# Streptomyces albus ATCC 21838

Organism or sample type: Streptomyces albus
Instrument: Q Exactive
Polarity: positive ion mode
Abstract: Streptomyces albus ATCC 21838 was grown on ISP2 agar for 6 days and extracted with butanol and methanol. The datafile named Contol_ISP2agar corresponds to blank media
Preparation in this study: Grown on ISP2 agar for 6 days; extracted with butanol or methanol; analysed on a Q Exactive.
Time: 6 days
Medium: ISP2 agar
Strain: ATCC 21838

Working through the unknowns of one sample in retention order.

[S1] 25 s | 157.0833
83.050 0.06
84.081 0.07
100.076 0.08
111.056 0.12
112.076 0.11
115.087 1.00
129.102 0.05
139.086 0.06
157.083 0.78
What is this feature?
Low-mass fragments fit 115.087 C5H11N2O+, 112.076 C6H10NO+, 111.056 C5H7N2O+, 100.076 C5H10NO+, 84.081 C5H10N+, 83.050 C5H7O+.

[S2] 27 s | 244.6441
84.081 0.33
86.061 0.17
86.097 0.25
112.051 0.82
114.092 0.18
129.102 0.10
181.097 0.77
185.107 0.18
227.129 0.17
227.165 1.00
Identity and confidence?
Unknown.

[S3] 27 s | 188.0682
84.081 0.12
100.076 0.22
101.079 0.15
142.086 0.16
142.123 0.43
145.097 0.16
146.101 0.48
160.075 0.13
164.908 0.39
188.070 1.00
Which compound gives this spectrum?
Ion formula C9H11NNaO2+; adduct and structure open. Another ion of the same compound would help confirm this.

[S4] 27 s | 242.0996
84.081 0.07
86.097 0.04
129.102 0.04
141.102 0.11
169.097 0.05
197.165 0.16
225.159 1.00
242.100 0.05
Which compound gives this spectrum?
Ion formula C9H17NNaO5+; adduct and structure open. Much of the strong signal is not assigned to this ion.

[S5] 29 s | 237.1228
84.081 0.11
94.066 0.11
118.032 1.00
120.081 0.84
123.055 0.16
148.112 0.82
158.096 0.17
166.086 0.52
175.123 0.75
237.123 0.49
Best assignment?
Ion C12H17N2O3+, likely [M+H]+ of C12H16N2O3; structure open. Confidence 0.82.
Chance of each structure for C12H16N2O3 [M+H]+: Ala-phe, CC(N)C(=O)NC(Cc1ccccc1)C(=O)O, p=0.17; something else, p=0.83
Fragment ions: 237.123: C12H17N2O3+ (precursor); 175.123: C11H15N2+ (CH2O3 lost); 166.086: C9H12NO2+ (C3H5NO lost); 158.096: C11H12N+ (CH5NO3 lost); 148.112: C10H14N+ (C2H3NO3 lost); 123.055: C6H7N2O+ (C6H10O2 lost); 120.081: C8H10N+ (C4H7NO3 lost); 94.066: C6H8N+ (C6H9NO3 lost); 84.081: C5H10N+ (C7H7NO3 lost)

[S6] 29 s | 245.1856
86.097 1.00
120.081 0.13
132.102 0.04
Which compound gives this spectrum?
[M+H]+ of C12H24N2O3; a weak lead is Leucylleucine, CC(C)CC(N)C(=O)NC(CC(C)C)C(=O)O or something close to it. Confidence 0.54.
Chance of each structure for C12H24N2O3 [M+H]+: Leucylleucine, CC(C)CC(N)C(=O)NC(CC(C)C)C(=O)O, p=0.54; H-Leu-Ile-OH, CCC(C)C(NC(=O)C(N)CC(C)C)C(=O)O, p=0.05; H-Ile-Leu-OH, CCC(C)C(N)C(=O)NC(CC(C)C)C(=O)O, p=0.04; Isoleucylisoleucine, CCC(C)C(N)C(=O)NC(C(=O)O)C(C)CC, p=0.03; something else, p=0.34
Fragment ions: 132.102: C6H14NO2+ (C6H11NO lost); 120.081: C8H10N+ (C4H15NO3 lost); 86.097: C5H12N+ (C7H13NO3 lost)

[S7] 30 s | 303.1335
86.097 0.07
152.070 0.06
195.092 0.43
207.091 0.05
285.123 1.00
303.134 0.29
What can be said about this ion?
[M+H]+ of C16H18N2O4; best candidate, uncertain: Aspergillspin B, OCC(O)C(O)CC(O)c1nccc2c1[nH]c1ccccc12. Confidence 0.53.
Chance of each structure for C16H18N2O4 [M+H]+: Aspergillspin B, OCC(O)C(O)CC(O)c1nccc2c1[nH]c1ccccc12, p=0.53; something else, p=0.47
Fragment ions: 303.134: C16H19N2O4+ (precursor); 285.123: C16H17N2O3+ (H2O lost); 207.091: C14H11N2+ (C2H8O4 lost); 195.092: C13H11N2+ (C3H8O4 lost); 152.070: C8H10NO2+ (C8H9NO2 lost); 86.097: C5H12N+

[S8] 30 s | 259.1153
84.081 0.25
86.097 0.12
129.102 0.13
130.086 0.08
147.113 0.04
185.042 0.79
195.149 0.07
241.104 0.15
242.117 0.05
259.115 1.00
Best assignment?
Losses from the precursor: H2O to 241.104. Low-mass fragments fit 147.113 C6H15N2O2+, 86.097 C5H12N+, 84.081 C5H10N+.

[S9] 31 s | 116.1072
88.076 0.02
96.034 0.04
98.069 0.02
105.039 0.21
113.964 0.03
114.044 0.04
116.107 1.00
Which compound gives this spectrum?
Best ion formula, uncertain: C6H14NO+.

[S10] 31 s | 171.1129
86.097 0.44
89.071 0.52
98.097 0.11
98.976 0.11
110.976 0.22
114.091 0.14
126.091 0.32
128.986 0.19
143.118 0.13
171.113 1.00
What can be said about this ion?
Ion C8H15N2O2+, likely [M+H]+ of C8H14N2O2; structure open. Class: Carboxylic acids and derivatives. Confidence 0.81.
Chance of each structure for C8H14N2O2 [M+H]+: Levetiracetam, CCC(C(N)=O)N1CCCC1=O, p=0.21; 3-butylpiperazine-2,5-dione, CCCCC1NC(=O)CNC1=O, p=0.08; 3-(2-methylpropyl)piperazine-2,5-dione, CC(C)CC1NC(=O)CNC1=O, p=0.08; something else, p=0.63
Fragment ions: 171.113: C8H15N2O2+ (precursor); 143.118: C7H15N2O+ (CO lost); 126.091: C7H12NO+ (CH3NO lost); 114.091: C6H12NO+ (C2H3NO lost); 98.097: C6H12N+ (C2H3NO2 lost); 89.071: C3H9N2O+ (C5H6O lost); 86.097: C5H12N+ (C3H3NO2 lost)

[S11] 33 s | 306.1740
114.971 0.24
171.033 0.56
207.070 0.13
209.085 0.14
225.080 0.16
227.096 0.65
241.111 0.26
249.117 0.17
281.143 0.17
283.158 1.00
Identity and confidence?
Reads as metal adduct ion. Confidence 0.81.

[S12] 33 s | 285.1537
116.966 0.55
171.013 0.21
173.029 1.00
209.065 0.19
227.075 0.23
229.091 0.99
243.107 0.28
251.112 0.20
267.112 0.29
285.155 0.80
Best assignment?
Losses from the precursor: C3H6 to 243.107, C4H8 to 229.091.

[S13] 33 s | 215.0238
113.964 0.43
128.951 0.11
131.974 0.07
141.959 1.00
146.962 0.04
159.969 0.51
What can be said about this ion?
Reads as inorganic or metal-containing ion. Confidence 0.80.

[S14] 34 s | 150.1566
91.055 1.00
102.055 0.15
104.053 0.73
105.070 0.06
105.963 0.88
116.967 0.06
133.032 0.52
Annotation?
Not annotated.

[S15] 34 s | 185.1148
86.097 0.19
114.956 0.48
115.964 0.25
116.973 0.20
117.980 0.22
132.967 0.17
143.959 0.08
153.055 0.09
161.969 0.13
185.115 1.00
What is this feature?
Reads as inorganic or metal-containing ion. Confidence 0.80.
